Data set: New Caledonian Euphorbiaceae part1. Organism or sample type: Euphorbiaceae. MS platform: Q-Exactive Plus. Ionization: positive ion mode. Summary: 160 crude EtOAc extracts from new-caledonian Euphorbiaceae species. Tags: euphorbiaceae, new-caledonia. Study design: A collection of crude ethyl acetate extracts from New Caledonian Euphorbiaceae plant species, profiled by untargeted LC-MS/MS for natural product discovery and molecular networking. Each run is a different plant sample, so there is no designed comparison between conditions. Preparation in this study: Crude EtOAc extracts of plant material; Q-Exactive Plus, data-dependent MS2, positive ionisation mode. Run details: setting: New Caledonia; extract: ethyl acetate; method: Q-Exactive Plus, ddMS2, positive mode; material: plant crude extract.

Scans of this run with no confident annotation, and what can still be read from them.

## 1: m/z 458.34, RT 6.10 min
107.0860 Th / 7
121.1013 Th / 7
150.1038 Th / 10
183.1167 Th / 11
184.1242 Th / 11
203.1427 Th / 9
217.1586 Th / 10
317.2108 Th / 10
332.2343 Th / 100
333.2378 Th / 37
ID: By mass alone: 107.0860 C8H11+.

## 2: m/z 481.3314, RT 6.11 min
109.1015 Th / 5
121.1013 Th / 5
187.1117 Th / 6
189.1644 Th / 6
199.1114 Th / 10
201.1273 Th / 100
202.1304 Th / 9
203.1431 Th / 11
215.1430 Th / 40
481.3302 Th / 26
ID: By mass alone: 109.1015 C8H13+.

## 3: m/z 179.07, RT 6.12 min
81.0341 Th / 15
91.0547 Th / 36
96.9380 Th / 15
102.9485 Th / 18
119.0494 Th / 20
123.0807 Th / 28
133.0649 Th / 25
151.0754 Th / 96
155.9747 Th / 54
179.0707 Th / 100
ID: By mass alone: 123.0807 C8H11O+, 91.0547 C7H7+, 81.0341 C5H5O+.

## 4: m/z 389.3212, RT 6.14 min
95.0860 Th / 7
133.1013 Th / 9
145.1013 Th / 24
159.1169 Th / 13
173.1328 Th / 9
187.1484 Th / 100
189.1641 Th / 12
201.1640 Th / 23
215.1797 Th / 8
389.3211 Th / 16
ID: By mass alone: 173.1328 C13H17+, 159.1169 C12H15+, 145.1013 C11H13+.

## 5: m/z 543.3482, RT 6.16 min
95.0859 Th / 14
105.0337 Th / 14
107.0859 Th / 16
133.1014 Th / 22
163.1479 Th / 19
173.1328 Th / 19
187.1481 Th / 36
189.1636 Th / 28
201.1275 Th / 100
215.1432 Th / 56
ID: By mass alone: 173.1328 C13H17+, 163.1479 C12H19+, 107.0859 C8H11+.

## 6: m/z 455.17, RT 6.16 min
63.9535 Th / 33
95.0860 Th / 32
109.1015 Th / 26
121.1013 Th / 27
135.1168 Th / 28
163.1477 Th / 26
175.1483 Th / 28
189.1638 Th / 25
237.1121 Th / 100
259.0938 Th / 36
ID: By mass alone: 163.1477 C12H19+, 109.1015 C8H13+, 95.0860 C7H11+.

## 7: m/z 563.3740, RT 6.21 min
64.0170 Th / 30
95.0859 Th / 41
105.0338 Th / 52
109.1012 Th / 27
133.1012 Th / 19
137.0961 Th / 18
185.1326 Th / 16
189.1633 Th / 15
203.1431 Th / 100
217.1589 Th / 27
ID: By mass alone: 109.1012 C8H13+, 95.0859 C7H11+.

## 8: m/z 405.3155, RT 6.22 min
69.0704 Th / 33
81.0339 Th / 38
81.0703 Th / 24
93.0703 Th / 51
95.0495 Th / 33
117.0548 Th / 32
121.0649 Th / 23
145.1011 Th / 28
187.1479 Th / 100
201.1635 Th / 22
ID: By mass alone: 95.0495 C6H7O+, 93.0703 C7H9+, 81.0339 C5H5O+.

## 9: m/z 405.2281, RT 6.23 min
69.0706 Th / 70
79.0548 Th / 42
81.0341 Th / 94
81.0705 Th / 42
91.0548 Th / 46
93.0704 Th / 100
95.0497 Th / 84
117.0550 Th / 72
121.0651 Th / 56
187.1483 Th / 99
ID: By mass alone: 95.0497 C6H7O+, 93.0704 C7H9+, 81.0341 C5H5O+.

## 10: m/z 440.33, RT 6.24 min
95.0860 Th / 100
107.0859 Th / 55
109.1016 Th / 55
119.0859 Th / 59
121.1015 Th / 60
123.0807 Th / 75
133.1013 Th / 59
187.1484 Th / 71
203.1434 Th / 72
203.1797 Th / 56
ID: By mass alone: 123.0807 C8H11O+, 119.0859 C9H11+, 95.0860 C7H11+.

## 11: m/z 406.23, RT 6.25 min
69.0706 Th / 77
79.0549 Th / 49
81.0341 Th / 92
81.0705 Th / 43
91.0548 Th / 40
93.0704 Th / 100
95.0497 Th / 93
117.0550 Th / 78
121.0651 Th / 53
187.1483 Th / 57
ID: Tentative composition C23H33O6+. What was isolated is the M+1 isotope of that ion. Estimated probability 0.77.

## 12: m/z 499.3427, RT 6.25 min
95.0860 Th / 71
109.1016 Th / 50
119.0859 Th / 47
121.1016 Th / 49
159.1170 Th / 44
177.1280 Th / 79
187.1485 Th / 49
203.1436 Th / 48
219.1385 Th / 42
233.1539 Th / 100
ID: By mass alone: 119.0859 C9H11+, 109.1016 C8H13+, 95.0860 C7H11+.

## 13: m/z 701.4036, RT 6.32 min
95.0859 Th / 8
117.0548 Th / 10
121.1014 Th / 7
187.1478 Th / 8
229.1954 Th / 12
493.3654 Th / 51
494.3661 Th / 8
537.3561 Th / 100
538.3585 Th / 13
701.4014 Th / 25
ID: By mass alone: 117.0548 C5H9O3+, 95.0859 C7H11+.

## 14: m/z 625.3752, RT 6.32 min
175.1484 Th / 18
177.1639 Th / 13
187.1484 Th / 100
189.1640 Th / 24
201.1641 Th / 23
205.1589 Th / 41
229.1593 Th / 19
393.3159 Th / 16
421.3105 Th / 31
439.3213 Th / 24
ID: Not annotated.

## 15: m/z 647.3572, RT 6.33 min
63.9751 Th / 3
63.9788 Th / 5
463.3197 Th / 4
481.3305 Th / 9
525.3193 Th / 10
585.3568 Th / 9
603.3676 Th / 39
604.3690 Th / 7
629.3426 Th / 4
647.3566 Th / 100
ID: Unknown.

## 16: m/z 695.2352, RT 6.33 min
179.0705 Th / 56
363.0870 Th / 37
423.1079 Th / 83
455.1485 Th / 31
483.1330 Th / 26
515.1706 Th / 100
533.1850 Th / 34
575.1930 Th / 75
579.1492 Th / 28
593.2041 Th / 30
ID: No annotation.

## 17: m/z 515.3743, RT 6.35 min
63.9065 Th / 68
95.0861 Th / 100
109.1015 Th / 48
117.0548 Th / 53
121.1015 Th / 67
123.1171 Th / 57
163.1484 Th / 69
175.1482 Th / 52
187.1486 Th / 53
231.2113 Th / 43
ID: By mass alone: 163.1484 C12H19+, 123.1171 C9H15+, 95.0861 C7H11+.

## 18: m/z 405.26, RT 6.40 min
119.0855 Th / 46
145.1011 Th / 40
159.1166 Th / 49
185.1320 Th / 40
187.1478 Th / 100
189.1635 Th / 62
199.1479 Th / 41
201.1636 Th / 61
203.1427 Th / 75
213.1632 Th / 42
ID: By mass alone: 159.1166 C12H15+, 145.1011 C11H13+, 119.0855 C9H11+.

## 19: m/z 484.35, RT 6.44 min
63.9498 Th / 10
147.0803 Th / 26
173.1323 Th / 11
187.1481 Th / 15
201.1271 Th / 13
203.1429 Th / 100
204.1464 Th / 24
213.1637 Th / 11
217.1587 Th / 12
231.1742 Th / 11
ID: By mass alone: 173.1323 C13H17+.

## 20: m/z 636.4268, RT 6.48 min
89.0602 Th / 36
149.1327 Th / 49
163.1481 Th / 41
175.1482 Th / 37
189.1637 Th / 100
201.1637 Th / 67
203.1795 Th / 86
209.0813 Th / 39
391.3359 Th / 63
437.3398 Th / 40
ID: By mass alone: 163.1481 C12H19+, 149.1327 C11H17+, 89.0602 C4H9O2+.

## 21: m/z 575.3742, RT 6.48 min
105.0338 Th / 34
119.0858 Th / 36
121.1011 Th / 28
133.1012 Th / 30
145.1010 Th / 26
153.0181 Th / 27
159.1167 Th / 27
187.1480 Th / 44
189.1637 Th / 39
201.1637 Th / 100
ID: By mass alone: 159.1167 C12H15+, 145.1010 C11H13+, 119.0858 C9H11+.

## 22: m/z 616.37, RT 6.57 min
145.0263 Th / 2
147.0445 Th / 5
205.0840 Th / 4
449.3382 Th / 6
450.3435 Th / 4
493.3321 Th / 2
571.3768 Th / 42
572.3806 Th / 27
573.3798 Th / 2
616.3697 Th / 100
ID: Tentative composition C37H52NaO6+. What was isolated is the M+1 isotope of that ion. Estimated probability 0.73.

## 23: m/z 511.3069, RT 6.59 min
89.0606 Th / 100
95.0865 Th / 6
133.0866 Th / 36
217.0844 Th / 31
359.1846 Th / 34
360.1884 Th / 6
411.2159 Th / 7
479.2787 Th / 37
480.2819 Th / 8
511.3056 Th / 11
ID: By mass alone: 95.0865 C7H11+, 89.0606 C4H9O2+.

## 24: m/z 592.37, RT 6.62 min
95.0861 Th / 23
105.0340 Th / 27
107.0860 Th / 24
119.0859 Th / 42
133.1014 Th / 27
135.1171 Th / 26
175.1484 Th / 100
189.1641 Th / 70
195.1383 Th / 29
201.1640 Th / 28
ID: By mass alone: 119.0859 C9H11+, 107.0860 C8H11+, 95.0861 C7H11+.

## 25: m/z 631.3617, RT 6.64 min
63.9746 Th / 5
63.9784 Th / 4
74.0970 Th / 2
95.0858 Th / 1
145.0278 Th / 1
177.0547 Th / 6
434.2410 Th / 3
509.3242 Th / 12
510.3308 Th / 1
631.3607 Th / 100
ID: By mass alone: 95.0858 C7H11+, 74.0970 C4H12N+.

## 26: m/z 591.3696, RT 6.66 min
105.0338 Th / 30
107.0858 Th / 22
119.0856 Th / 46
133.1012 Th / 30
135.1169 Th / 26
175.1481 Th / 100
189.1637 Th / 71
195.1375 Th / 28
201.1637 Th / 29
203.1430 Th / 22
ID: By mass alone: 119.0856 C9H11+, 107.0858 C8H11+.

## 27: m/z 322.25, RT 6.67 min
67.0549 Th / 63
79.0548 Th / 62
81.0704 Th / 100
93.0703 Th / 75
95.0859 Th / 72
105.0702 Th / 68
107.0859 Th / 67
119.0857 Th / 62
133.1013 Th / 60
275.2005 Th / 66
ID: By mass alone: 95.0859 C7H11+, 93.0703 C7H9+, 81.0704 C6H9+.

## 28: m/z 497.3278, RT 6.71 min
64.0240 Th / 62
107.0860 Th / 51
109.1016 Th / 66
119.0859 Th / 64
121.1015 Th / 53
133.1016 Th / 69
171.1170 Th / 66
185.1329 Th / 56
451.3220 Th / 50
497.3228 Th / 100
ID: By mass alone: 171.1170 C13H15+, 119.0859 C9H11+, 109.1016 C8H13+.

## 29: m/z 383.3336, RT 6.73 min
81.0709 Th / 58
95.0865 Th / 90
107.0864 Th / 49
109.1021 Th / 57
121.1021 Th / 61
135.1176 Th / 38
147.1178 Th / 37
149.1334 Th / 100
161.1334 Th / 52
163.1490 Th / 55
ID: By mass alone: 149.1334 C11H17+, 95.0865 C7H11+, 81.0709 C6H9+.

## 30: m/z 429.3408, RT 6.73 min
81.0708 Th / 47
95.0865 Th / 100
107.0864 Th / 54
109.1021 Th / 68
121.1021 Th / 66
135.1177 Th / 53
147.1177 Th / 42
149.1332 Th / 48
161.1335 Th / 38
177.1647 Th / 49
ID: By mass alone: 109.1021 C8H13+, 107.0864 C8H11+, 95.0865 C7H11+.
